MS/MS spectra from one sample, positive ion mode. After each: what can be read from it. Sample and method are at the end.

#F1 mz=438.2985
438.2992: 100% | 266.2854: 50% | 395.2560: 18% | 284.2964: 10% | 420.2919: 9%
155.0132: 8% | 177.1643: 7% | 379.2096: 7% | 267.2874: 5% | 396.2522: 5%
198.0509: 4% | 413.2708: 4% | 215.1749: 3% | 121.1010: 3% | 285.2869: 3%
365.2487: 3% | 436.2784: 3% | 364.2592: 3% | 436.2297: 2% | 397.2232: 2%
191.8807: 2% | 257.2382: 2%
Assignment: A weak lead: LPE O-16:1, C21H44NO6P, [M+H]+. (p = 0.58). Retention 364 s.
Fragment ions: 121.1010 = C9H13+; 177.1643 = C13H21+; 266.2854 = C18H36N+ loss of C3H9O6P; 395.2560 = C19H40O6P+ loss of C2H5N; 396.2522 = C18H39NO6P+ loss of C3H6; 438.2992 = precursor

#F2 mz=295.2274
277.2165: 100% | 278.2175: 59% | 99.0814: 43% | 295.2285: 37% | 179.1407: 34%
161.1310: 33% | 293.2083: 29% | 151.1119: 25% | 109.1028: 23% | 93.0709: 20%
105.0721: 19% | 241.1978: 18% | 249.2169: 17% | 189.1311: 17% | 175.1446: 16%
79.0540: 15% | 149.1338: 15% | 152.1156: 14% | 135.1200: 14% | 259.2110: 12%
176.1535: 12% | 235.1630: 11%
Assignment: Ion formula C18H31O3+; adduct and structure open. Retention 370 s.

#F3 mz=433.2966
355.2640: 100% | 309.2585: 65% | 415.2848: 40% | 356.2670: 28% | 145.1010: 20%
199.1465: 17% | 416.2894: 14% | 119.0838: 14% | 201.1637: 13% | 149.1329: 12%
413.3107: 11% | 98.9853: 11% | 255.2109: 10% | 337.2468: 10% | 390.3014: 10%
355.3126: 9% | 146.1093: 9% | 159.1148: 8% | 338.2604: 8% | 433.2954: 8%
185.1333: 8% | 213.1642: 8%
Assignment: C26H41O5+; most likely C26H40O5 as [M+H]+. No structure assigned. Class: Steroids and steroid derivatives. (p = 0.82). Retention 366 s.
Fragment ions: 145.1010 = C11H13+; 149.1329 = C11H17+; 185.1333 = C14H17+; 201.1637 = C15H21+; 213.1642 = C16H21+; 255.2109 = C19H27+ loss of C7H14O5; 309.2585 = C23H33+ loss of C3H8O5; 355.2640 = C24H35O2+ loss of C2H6O3; 415.2848 = C26H39O4+ loss of H2O; 433.2954 = precursor
Structure candidates for C26H40O5 [M+H]+, most likely first: CC(=O)OC1CCC2(C)C(CCC3C2CC(=O)C2(C)C(C(C)CCC(=O)O)CCC32)C1 (0.44); not listed (0.56)

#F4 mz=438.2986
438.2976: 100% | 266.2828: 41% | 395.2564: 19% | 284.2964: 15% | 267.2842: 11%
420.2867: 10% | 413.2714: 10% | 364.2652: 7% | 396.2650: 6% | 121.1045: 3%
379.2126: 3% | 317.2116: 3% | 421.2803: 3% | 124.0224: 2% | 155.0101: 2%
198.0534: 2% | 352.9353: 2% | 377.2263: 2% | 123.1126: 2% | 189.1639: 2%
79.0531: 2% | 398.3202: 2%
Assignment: Ion formula C21H45NO6P+; adduct and structure open. Retention 364 s.

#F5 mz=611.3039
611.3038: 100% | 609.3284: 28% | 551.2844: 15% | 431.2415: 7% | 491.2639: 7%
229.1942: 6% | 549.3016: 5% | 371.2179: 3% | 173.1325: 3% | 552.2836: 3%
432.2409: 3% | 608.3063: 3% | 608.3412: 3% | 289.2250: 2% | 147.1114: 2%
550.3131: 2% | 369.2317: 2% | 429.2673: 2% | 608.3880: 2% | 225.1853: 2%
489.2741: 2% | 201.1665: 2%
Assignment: Ion formula probably C29H48NaO12+. A better scan would help confirm this. Retention 361 s.

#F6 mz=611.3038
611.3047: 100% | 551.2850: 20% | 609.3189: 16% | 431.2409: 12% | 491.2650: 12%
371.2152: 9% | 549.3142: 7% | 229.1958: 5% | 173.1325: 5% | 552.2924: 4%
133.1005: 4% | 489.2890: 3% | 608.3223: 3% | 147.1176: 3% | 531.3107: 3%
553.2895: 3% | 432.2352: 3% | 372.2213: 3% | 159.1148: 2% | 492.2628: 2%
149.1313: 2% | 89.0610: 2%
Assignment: Ion formula probably C29H48NaO12+. A better scan would help confirm this. (p = 0.80). Retention 362 s.
Fragment ions: 133.1005 = C10H13+; 147.1176 = C11H15+; 173.1325 = C13H17+; 229.1958 = C17H25+; 431.2409 = C23H36NaO6+ loss of C6H12O6; 432.2352 = C21H36O9+•; 491.2650 = C27H39O8+ loss of C2H9NaO4; 611.3047 = precursor

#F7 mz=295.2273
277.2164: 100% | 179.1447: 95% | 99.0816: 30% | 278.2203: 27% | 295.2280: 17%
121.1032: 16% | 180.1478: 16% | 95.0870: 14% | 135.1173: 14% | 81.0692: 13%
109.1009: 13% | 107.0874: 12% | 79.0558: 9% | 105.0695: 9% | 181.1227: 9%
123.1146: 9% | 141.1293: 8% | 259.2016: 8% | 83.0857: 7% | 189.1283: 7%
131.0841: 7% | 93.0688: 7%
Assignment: Ion formula C18H31O3+; adduct and structure open. A better scan would help confirm this. Retention 367 s.

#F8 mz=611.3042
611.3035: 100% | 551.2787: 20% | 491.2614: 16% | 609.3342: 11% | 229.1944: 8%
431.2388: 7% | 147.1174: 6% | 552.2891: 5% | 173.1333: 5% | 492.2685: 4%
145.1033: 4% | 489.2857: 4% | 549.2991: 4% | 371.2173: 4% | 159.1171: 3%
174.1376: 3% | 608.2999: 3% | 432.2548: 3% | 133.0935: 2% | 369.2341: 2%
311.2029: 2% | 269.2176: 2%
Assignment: Ion formula probably C29H48NaO12+. A better scan would help confirm this. Retention 363 s.

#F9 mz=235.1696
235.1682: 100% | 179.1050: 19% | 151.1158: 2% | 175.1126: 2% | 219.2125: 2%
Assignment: Ion formula C15H23O2+; adduct and structure open. A better scan would help confirm this. Retention 360 s.

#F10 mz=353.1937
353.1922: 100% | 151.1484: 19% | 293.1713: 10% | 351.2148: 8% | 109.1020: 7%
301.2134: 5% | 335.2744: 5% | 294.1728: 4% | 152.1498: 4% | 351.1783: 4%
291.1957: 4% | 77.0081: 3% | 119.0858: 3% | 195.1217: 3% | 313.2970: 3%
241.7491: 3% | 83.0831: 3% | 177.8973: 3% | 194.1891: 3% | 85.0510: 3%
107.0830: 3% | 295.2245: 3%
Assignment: Ion formula probably C17H30NaO6+. Retention 352 s.

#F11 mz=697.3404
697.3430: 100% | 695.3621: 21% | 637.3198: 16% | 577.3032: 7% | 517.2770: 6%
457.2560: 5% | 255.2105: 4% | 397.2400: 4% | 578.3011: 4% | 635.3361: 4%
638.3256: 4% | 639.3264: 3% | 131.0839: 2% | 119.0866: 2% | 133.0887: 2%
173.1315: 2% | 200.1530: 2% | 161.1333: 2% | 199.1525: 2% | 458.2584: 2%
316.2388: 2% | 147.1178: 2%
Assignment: Ion formula probably C33H54NaO14+. A better scan would help confirm this. (p = 0.76). Retention 368 s.
Fragment ions: 119.0866 = C9H11+; 147.1178 = C11H15+; 161.1333 = C12H17+; 255.2105 = C19H27+; 457.2560 = C25H38NaO6+; 517.2770 = C27H42NaO8+ loss of C6H12O6; 577.3032 = C31H45O10+ loss of C2H9NaO4; 637.3198 = C31H50NaO12+ loss of C2H4O2; 697.3430 = precursor

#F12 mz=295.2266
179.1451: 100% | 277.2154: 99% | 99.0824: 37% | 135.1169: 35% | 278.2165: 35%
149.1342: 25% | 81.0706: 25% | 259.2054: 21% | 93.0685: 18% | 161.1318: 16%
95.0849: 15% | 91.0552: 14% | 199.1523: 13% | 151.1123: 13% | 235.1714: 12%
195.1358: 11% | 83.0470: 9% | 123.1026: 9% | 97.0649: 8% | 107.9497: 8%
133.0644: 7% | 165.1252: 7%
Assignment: Ion formula C18H31O3+; adduct and structure open. A better scan would help confirm this. Retention 368 s.

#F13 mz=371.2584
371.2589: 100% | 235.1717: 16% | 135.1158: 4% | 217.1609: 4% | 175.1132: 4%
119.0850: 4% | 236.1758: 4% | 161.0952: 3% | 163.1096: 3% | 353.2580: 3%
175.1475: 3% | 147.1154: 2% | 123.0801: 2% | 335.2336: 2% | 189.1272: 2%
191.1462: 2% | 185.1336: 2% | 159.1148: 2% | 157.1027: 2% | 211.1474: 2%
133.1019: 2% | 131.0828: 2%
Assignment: Ion formula C24H35O3+; adduct and structure open. Retention 354 s.

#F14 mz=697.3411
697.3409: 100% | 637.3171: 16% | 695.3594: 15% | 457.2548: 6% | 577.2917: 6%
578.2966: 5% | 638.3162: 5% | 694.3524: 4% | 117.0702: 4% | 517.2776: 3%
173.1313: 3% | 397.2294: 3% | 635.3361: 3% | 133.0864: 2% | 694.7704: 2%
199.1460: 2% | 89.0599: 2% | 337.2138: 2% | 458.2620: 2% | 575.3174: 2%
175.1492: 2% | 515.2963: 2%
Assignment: Ion formula probably C33H54NaO14+. A better scan would help confirm this. Retention 369 s.

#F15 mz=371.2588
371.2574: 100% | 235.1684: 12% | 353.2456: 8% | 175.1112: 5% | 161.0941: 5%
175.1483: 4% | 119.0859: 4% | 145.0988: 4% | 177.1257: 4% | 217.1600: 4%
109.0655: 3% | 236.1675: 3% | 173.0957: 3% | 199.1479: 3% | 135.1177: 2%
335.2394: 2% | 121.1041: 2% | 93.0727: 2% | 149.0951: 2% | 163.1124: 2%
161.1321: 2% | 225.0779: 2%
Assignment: Ion formula C24H35O3+; adduct and structure open. Retention 356 s.

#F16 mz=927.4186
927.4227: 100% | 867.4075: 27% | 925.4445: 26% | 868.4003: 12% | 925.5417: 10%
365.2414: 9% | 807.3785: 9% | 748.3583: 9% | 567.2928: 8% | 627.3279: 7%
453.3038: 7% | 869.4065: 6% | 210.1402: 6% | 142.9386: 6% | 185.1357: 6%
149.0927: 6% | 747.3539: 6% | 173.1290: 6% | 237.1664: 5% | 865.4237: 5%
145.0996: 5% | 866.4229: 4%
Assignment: Ion formula probably C43H68NaO20+. A better scan would help confirm this. Retention 370 s.

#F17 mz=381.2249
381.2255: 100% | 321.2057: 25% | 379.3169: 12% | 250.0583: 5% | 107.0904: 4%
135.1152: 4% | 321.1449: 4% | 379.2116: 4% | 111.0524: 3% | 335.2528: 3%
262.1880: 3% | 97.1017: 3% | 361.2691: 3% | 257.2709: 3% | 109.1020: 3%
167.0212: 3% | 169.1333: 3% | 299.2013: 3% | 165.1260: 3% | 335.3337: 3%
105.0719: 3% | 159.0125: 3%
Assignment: Ion formula probably C19H34NaO6+. Retention 370 s.

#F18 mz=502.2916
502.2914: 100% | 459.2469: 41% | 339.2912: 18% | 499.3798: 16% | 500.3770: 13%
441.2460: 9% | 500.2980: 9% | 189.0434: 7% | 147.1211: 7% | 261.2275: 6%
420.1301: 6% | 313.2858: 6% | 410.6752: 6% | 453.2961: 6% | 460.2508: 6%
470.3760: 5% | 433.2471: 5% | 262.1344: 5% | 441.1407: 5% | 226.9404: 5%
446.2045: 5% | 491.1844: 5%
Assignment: Ion formula C23H46NNaO7P+; adduct and structure open. A better scan would help confirm this. Retention 363 s.

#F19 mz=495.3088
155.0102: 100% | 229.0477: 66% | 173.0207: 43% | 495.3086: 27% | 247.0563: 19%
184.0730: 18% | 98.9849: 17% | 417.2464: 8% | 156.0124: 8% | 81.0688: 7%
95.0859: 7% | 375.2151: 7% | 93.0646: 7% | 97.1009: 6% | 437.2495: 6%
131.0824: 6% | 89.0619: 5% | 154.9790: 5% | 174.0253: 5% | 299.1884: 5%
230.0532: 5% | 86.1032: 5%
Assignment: Probably LPG O-18:2, C24H47O8P, as [M+H]+. (p = 0.70). Retention 356 s.
Fragment ions: 95.0859 = C7H11+; 97.1009 = C7H13+; 98.9849 = H4O4P+; 155.0102 = C3H8O5P+; 173.0207 = C3H10O6P+; 184.0730 = C9H12O4+•; 229.0477 = C6H14O7P+; 375.2151 = C15H36O8P+ loss of C9H12; 495.3086 = precursor

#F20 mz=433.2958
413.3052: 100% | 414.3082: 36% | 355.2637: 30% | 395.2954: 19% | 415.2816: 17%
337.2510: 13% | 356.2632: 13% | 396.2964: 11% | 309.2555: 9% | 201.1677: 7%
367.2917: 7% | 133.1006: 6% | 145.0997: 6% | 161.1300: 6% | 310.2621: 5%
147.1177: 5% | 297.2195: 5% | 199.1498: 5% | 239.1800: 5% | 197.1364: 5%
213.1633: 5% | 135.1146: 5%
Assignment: Ion formula probably C26H41O5+. A better scan would help confirm this. Some main peaks are unassigned, so the spectrum may be mixed. Retention 368 s.

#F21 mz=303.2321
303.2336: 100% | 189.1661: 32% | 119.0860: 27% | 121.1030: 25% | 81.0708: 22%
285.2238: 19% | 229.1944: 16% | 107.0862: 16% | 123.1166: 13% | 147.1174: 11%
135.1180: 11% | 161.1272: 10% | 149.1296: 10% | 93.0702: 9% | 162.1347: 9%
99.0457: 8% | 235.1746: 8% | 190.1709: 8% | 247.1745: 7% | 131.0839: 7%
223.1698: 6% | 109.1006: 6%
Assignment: Ion formula C20H31O2+; adduct and structure open. Retention 354 s.

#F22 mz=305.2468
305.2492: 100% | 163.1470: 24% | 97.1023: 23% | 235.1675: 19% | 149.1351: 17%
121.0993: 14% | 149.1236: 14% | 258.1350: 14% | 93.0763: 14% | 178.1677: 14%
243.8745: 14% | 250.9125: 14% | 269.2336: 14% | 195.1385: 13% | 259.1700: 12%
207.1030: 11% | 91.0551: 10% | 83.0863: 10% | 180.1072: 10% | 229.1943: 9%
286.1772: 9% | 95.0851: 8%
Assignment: Ion formula probably C20H33O2+. Retention 366 s.

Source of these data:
Source: Homo sapiens
Acquired on: maXis impact HD
Study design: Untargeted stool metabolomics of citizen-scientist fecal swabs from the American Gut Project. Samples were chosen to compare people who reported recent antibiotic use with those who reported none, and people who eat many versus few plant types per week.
Extract: 90% ethanol-water
Method: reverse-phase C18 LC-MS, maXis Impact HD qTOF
Material: stool (fecal swab)
Project: American Gut Phase 1 - Metabolomics
